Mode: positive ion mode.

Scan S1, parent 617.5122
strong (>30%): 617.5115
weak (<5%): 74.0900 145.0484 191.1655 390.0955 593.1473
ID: Composition C37H70NaO5+; not identified further. Another ion of the same compound would help confirm this.

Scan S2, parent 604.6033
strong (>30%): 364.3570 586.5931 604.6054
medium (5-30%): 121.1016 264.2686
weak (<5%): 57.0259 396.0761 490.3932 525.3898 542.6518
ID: Likely the lipid Cer 40:1;O2 (C40H79NO3, [M+H-H2O]+).
Peak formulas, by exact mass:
- 121.1016 = C9H13+
- 264.2686 = C18H34N+
- 364.3570 = C24H46NO+
- 586.5931 = C40H76NO+
- 604.6054 = precursor

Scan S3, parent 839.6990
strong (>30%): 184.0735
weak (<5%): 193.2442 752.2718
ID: Likely the lipid SM 44:3;O2 (C49H95N2O6P, [M+H]+).
Peak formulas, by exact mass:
- 184.0735 = C5H15NO4P+

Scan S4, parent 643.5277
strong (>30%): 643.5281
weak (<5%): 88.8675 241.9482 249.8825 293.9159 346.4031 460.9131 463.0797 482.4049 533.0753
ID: Ion formula probably C39H72NaO5+. This scan alone may not settle the call.

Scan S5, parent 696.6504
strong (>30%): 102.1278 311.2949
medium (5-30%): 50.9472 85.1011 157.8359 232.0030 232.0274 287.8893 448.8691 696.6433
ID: Ion formula probably C43H86NO5+.
Peak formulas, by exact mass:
- 85.1011 = C6H13+
- 311.2949 = C20H39O2+
- 696.6433 = precursor

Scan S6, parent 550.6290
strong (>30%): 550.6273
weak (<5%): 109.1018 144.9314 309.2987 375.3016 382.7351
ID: Ion formula probably C38H80N+.

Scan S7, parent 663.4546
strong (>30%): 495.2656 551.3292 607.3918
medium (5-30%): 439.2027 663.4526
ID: Likely Tris(2,4-di-tert-butylphenyl)phosphate, CC(C)(C)c1ccc(OP(=O)(Oc2ccc(C(C)(C)C)cc2C(C)(C)C)Oc2ccc(C(C)(C)C)cc2C(C)(C)C)c(C(C)(C)C)c1 (C42H63O4P, [M+H]+). Likely class: Organic phosphoric acids and derivatives.
Structure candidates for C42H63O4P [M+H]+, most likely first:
- Tris(2,4-di-tert-butylphenyl)phosphate, CC(C)(C)c1ccc(OP(=O)(Oc2ccc(C(C)(C)C)cc2C(C)(C)C)Oc2ccc(C(C)(C)C)cc2C(C)(C)C)c(C(C)(C)C)c1 0.80
- tris(3,5-ditert-butylphenyl) phosphate, CC(C)(C)c1cc(OP(=O)(Oc2cc(C(C)(C)C)cc(C(C)(C)C)c2)Oc2cc(C(C)(C)C)cc(C(C)(C)C)c2)cc(C(C)(C)C)c1 0.04
- other 0.16
Peak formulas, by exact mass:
- 439.2027 = C26H32O4P+
- 495.2656 = C30H40O4P+
- 551.3292 = C34H48O4P+
- 607.3918 = C38H56O4P+
- 663.4526 = precursor

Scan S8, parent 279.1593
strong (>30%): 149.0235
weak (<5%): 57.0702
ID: Tentatively Dibutyl phthalate, CCCCOC(=O)c1ccccc1C(=O)OCCCC or a related isomer (C16H22O4, [M+H]+).
Structure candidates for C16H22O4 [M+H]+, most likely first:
- Dibutyl phthalate, CCCCOC(=O)c1ccccc1C(=O)OCCCC 0.67
- Diisobutyl phthalate, CC(C)COC(=O)c1ccccc1C(=O)OCC(C)C 0.09
- other 0.24
Peak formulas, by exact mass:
- 149.0235 = C8H5O3+

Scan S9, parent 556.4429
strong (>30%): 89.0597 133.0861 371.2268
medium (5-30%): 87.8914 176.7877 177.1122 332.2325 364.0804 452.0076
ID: [M+NH4]+ of C28H58O9; probably Octaethylene glycol monododecyl ether, CCCCCCCCCCCCOCCOCCOCCOCCOCCOCCOCCOCCO or a near isomer.
Structure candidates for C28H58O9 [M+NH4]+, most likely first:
- Octaethylene glycol monododecyl ether, CCCCCCCCCCCCOCCOCCOCCOCCOCCOCCOCCOCCO 0.74
- other 0.26
Peak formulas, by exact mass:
- 89.0597 = C4H9O2+
- 133.0861 = C6H13O3+
- 177.1122 = C8H17O4+
- 371.2268 = C16H35O9+

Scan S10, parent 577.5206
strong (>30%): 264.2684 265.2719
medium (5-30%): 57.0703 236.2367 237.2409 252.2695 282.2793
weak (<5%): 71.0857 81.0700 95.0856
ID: Composition C37H69O4+; not identified further. This scan alone may not settle the call. Some main peaks are unassigned, so the spectrum may be mixed.

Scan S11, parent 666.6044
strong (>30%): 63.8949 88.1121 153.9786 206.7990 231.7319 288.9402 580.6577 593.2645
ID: Ion formula probably C41H80NO5+. Some main peaks are unassigned, so the spectrum may be mixed.

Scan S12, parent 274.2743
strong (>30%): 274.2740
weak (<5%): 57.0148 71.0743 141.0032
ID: Ion formula probably C16H36NO2+.

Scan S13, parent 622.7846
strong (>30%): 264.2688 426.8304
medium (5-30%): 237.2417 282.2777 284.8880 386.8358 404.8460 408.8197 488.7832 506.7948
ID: Likely inorganic or metal-containing ion.

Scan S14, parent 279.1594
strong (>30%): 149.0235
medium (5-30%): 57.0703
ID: [M+H]+ of C16H22O4; best candidate, uncertain: MEHP, CCCCC(CC)COC(=O)c1ccccc1C(=O)O. Likely class: Benzene and substituted derivatives.
Structure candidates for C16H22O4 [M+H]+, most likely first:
- MEHP, CCCCC(CC)COC(=O)c1ccccc1C(=O)O 0.65
- Octyl hydrogen phthalate, CCCCCCCCOC(=O)c1ccccc1C(=O)O 0.04
- other 0.31
Peak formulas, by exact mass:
- 57.0703 = C4H9+
- 149.0235 = C8H5O3+

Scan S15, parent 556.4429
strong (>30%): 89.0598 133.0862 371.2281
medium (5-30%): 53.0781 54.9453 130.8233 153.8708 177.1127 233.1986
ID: [M+NH4]+ of C28H58O9; probably Octaethylene glycol monododecyl ether, CCCCCCCCCCCCOCCOCCOCCOCCOCCOCCOCCOCCO or a near isomer. Likely class: Organooxygen compounds.
Structure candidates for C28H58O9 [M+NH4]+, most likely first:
- Octaethylene glycol monododecyl ether, CCCCCCCCCCCCOCCOCCOCCOCCOCCOCCOCCOCCO 0.74
- other 0.26
Peak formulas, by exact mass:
- 89.0598 = C4H9O2+
- 133.0862 = C6H13O3+
- 177.1127 = C8H17O4+
- 371.2281 = C16H35O9+

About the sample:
Sample origin: Homo sapiens
Acquired on: Thermo Q Exactive Orbitrap
Preparation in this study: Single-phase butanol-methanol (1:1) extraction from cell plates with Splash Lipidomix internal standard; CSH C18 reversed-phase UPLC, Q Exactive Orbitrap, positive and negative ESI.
Method: positive polarity, reversed-phase C18
Material: LNCaP AI cells
Strain: LNCaP AI
Extract: butanol-methanol (1:1)
Sample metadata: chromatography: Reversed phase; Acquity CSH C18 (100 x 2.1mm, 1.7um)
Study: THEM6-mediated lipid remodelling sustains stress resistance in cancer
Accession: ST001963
